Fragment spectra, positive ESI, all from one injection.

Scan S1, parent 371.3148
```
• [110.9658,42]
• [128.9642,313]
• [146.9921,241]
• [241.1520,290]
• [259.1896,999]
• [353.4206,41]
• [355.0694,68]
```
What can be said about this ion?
C22H43O4+; most likely C22H42O4 as [M+H]+. No structure assigned. Retention time: 2000 s.
Annotated peaks: 259.1896 C14H27O4+
Chance of each structure for C22H42O4 [M+H]+: Di(2-ethylhexyl) adipate, CCCCC(CC)COC(=O)CCCCC(=O)OCC(CC)CCCC: 24%; Dioctyl adipate, CCCCCCCCOC(=O)CCCCC(=O)OCCCCCCCC: 20%; other: 56%

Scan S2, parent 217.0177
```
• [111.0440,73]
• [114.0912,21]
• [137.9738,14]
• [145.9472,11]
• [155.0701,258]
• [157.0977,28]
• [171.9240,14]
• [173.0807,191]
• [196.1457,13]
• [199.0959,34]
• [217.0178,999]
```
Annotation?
Low-mass fragments fit 111.0440 C6H7O2+. Retention time: 2002 s.

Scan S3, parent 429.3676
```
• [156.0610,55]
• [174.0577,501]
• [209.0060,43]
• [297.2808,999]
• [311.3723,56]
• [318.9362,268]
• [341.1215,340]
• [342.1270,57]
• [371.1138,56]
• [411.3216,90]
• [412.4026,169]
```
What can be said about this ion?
Likely siloxane background ion. This scan alone may not settle the call. Retention time: 2004 s.

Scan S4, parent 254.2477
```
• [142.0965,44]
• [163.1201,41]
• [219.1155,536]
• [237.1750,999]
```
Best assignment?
Composition C16H32NO+; not identified further. This scan alone may not settle the call. Much of the strong signal is not assigned to this ion. Retention time: 2009 s.

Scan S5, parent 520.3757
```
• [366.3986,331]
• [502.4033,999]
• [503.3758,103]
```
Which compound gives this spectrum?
Composition C27H55NO6P+; not identified further. This scan alone may not settle the call. Much of the strong signal is not assigned to this ion. Retention time: 2012 s.

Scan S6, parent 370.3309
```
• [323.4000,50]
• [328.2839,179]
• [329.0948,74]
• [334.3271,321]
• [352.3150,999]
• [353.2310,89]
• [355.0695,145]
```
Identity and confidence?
Composition C22H44NO3+; not identified further. This scan alone may not settle the call. Retention time: 2014 s.

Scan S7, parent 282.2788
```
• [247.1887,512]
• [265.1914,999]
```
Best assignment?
Ion formula probably C18H36NO+. Much of the strong signal is not assigned to this ion. Retention time: 2018 s.

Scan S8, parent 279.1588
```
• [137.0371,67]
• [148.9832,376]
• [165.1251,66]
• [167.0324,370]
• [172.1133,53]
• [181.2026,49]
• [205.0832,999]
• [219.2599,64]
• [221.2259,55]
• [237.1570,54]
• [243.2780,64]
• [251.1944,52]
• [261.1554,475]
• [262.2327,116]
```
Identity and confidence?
Composition C16H23O4+; not identified further. This scan alone may not settle the call. Much of the strong signal is not assigned to this ion. Retention time: 2022 s.

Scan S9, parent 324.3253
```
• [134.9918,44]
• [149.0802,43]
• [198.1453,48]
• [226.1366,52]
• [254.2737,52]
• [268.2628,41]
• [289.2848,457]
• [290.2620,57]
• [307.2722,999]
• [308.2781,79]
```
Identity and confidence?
Composition C21H42NO+; not identified further. This scan alone may not settle the call. Much of the strong signal is not assigned to this ion. Retention time: 2024 s.

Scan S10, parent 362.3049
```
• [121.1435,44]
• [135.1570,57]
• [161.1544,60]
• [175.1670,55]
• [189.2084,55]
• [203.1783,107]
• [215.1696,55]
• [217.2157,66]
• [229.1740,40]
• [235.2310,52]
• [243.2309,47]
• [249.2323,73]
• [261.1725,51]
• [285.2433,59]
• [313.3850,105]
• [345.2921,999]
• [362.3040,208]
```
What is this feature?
Ion formula probably C23H40NO2+. Much of the strong signal is not assigned to this ion. Retention time: 2029 s.

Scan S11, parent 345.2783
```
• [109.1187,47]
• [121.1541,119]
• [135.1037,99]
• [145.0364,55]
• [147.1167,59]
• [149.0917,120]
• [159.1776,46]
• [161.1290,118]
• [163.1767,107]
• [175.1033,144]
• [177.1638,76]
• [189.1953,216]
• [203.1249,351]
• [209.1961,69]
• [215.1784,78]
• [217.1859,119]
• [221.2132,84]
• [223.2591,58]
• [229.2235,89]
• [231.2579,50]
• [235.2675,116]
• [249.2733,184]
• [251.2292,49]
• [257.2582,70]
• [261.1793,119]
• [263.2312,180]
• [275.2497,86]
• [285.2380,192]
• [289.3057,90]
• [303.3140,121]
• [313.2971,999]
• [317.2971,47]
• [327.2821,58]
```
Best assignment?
Ion formula probably C23H37O2+. This scan alone may not settle the call. Retention time: 2035 s.

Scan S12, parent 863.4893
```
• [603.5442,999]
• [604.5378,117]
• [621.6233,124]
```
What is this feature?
Ion formula probably C48H72NaO12+. This scan alone may not settle the call. Retention time: 2047 s.

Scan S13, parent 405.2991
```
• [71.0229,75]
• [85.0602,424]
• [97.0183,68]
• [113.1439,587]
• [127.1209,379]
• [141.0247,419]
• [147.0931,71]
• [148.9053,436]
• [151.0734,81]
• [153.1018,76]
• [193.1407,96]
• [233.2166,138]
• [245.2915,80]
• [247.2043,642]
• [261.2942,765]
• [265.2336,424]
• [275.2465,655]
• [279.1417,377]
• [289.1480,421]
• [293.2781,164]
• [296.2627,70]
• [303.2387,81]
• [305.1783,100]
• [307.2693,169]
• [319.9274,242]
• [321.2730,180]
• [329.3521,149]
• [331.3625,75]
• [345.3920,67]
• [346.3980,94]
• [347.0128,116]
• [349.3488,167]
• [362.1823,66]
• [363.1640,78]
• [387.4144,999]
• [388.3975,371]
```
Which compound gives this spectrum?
Ion formula probably C25H41O4+. This scan alone may not settle the call. Much of the strong signal is not assigned to this ion. Retention time: 2048 s.

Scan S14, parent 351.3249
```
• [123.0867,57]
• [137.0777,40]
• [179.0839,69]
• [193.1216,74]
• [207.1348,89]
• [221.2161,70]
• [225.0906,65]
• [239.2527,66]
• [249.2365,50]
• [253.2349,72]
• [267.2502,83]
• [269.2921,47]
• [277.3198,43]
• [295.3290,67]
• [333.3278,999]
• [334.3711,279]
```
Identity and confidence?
Composition C23H43O2+; not identified further. This scan alone may not settle the call. Much of the strong signal is not assigned to this ion. Retention time: 2050 s.

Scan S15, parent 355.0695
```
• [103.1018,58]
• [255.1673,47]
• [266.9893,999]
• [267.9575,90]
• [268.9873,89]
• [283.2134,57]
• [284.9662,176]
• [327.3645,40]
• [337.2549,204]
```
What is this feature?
Likely siloxane background ion. This scan alone may not settle the call. Retention time: 2056 s.

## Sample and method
Source: Homo sapiens
Mass spectrometer: LTQ Orbitrap Velos
Preparation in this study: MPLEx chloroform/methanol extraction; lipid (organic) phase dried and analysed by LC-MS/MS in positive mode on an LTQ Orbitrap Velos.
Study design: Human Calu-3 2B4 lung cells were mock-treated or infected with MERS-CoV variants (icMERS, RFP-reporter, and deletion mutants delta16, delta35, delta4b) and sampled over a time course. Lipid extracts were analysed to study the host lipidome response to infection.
Material: Calu-3 2B4 cells
Treatment: MERS-CoV delta16 mutant infection
Time: 3 hours
Method: lipidomics, positive mode
Study: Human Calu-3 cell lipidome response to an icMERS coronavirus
